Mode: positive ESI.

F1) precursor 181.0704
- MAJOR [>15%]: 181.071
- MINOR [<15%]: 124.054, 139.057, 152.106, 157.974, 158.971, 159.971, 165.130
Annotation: Best ion formula, uncertain: C7H9N4O2+. This scan alone may not settle the call. RT = 1.0 min

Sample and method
Species: Homo sapiens
Mass spectrometer: maXis
Preparation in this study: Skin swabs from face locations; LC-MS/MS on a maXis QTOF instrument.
Sample: material: facial skin swab; treatment: Colgate facial cleanser; time: day 14, 88 hours after use
Study: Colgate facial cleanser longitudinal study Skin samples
